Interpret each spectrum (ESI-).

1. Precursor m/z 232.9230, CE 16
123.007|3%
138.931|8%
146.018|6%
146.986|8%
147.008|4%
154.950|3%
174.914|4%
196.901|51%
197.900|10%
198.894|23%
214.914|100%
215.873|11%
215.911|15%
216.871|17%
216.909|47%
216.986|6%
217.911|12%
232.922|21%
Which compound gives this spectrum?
Likely inorganic or metal-containing ion. RT 16.1 min.

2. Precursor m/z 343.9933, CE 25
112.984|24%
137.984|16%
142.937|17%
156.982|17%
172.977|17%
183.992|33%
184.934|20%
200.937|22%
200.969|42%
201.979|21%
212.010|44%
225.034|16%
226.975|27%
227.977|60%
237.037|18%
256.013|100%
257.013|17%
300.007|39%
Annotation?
Ranked ion formulas (unconfirmed): C7H11N3O9PS-, score 0.13. RT 16.2 min.

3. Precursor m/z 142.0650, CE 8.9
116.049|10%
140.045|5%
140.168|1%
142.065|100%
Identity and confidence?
Ion formula C10H8N-; adduct and structure open. Possibly formed in the source. RT 16.3 min.

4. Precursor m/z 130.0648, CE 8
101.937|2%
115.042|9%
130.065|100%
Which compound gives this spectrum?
Tentative composition C9H8N-. Possibly formed in the source. RT 16.3 min.

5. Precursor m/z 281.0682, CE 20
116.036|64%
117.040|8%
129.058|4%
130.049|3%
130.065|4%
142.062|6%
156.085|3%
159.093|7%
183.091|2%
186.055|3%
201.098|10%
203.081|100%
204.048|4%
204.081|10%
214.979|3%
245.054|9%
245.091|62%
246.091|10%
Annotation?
Losses from the precursor: HCl to 245.091. Ion C13H14ClN2O3-, likely [M+Cl]- of C13H14N2O3; structure open. This ion alone may not settle the call. RT 16.4 min.

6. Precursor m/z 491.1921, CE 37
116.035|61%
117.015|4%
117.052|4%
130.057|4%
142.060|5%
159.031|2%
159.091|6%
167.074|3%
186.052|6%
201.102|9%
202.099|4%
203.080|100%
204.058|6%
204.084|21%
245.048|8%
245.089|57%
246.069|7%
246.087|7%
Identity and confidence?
[2M-H]- of C13H14N2O3; a weak lead is N-Acetyltryptophan, CC(=O)NC(Cc1c[nH]c2ccccc12)C(=O)O or something close to it. Likely class: Carboxylic acids and derivatives. This ion alone may not settle the call. RT 16.4 min.

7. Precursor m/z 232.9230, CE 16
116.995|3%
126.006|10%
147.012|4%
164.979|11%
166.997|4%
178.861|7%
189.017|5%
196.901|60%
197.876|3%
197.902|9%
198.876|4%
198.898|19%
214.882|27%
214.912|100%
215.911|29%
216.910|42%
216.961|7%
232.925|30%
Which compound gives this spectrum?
Likely inorganic or metal-containing ion. RT 16.5 min.

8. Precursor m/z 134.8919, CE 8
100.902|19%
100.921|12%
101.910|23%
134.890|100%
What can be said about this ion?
Likely inorganic or metal-containing ion. This scan alone may not settle the call. RT 16.5 min.

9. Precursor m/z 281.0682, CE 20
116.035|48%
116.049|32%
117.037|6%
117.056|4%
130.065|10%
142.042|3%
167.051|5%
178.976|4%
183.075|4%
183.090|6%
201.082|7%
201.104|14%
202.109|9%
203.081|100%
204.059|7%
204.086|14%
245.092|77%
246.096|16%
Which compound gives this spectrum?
Losses from the precursor: HCl to 245.092. [M+Cl]- of C13H14N2O3; best candidate, uncertain: N-Acetyltryptophan, CC(=O)NC(Cc1c[nH]c2ccccc12)C(=O)O. Likely class: Carboxylic acids and derivatives. RT 16.6 min.
Structure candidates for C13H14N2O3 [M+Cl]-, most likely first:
N-Acetyltryptophan, CC(=O)NC(Cc1c[nH]c2ccccc12)C(=O)O 54%
none of these 46%

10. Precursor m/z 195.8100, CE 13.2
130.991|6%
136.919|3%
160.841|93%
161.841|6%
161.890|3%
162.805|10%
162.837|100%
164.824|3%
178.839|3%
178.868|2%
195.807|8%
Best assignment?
Likely inorganic or metal-containing ion. RT 16.6 min.

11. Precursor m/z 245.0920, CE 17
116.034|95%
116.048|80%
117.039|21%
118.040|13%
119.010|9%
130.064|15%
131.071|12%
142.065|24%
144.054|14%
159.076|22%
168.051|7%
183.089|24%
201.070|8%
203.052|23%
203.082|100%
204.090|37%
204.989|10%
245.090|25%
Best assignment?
Losses from the precursor: C2H2O to 203.082. [M-H]- of C13H14N2O3; a weak lead is N-Acetyltryptophan, CC(=O)NC(Cc1c[nH]c2ccccc12)C(=O)O or something close to it. This scan alone may not settle the call. RT 16.6 min.
Structure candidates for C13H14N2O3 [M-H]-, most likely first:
N-Acetyltryptophan, CC(=O)NC(Cc1c[nH]c2ccccc12)C(=O)O 27%
none of these 73%

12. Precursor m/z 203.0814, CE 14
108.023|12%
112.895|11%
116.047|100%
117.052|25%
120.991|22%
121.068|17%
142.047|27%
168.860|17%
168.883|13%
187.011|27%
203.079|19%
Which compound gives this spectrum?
Tentative composition C11H11N2O2-. Much of the strong signal is not assigned to this ion. RT 16.6 min.

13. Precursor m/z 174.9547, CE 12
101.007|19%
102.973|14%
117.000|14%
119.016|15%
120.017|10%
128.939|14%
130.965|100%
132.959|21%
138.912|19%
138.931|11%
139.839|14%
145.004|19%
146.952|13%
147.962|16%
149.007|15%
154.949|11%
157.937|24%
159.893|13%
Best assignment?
Losses from the precursor: CO2 to 130.965. Tentative composition CH5O6P2-. This scan alone may not settle the call. Much of the strong signal is not assigned to this ion. RT 16.7 min.

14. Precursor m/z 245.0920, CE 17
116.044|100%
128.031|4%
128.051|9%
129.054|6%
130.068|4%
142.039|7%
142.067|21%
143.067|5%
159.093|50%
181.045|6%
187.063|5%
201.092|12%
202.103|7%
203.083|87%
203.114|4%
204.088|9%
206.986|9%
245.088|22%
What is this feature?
Losses from the precursor: C3H2O3 to 159.093. Tentative composition C13H13N2O3-. This scan alone may not settle the call. RT 16.8 min.

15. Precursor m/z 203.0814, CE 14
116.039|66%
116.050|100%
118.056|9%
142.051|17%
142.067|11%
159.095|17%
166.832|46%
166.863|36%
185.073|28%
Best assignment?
Ion C11H11N2O2-, likely [M-H]- of C11H12N2O2; structure open. RT 16.8 min.

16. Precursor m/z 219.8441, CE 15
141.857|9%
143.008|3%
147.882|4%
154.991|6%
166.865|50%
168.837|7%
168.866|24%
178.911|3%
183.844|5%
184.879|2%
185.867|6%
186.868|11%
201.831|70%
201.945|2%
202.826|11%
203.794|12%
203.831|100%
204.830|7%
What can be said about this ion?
Likely inorganic or metal-containing ion. RT 16.8 min.

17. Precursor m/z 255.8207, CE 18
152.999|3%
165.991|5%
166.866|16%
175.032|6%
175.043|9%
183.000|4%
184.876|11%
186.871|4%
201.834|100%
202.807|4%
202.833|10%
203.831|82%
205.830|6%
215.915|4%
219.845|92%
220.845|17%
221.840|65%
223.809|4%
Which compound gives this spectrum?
Likely inorganic or metal-containing ion. RT 16.8 min.

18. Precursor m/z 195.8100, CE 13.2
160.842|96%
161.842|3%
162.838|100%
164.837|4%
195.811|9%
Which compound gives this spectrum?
Likely inorganic or metal-containing ion. RT 16.9 min.

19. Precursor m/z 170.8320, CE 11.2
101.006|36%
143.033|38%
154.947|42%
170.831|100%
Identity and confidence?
Likely inorganic or metal-containing ion. This scan alone may not settle the call. RT 16.9 min.

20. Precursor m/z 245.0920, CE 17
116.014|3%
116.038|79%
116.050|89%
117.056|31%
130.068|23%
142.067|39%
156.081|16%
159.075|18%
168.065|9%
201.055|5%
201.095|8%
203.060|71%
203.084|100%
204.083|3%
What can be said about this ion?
Losses from the precursor: C5H7NO3 to 116.050. Ion formula C13H13N2O3-; adduct and structure open. This scan alone may not settle the call. RT 16.9 min.

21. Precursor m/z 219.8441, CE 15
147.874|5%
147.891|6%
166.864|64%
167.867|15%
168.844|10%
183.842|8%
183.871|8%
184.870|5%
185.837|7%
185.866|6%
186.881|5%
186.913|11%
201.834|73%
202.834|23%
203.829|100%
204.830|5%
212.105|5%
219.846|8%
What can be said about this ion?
Likely inorganic or metal-containing ion. RT 16.9 min.

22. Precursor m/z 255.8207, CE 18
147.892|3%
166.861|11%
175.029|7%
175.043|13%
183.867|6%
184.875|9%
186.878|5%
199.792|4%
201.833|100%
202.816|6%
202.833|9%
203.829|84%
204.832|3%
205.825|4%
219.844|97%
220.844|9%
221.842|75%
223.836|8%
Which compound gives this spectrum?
Likely inorganic or metal-containing ion. RT 17.0 min.

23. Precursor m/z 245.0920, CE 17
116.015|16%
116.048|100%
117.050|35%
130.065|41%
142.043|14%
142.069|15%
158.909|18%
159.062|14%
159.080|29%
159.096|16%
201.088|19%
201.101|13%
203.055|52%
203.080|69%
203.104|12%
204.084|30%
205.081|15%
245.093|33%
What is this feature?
Ion C13H13N2O3-, likely [M-H]- of C13H14N2O3; structure open. RT 17.1 min.

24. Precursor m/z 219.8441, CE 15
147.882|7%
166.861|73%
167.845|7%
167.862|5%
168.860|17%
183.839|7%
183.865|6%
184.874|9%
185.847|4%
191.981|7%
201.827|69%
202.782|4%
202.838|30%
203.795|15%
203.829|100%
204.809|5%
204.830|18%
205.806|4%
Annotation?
Likely inorganic or metal-containing ion. RT 17.1 min.

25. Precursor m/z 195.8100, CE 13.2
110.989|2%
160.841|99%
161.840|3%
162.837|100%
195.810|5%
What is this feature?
Likely inorganic or metal-containing ion. RT 17.3 min.

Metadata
Sample origin: Homo sapiens
Mass spectrometer: Agilent 6550 QTOF
Study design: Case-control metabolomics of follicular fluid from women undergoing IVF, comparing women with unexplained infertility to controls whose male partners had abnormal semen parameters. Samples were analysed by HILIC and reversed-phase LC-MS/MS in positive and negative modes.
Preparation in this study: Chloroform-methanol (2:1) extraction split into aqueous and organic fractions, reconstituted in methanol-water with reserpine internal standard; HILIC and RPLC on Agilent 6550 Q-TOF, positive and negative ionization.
Method: HILIC negative mode
Material: follicular fluid
Sample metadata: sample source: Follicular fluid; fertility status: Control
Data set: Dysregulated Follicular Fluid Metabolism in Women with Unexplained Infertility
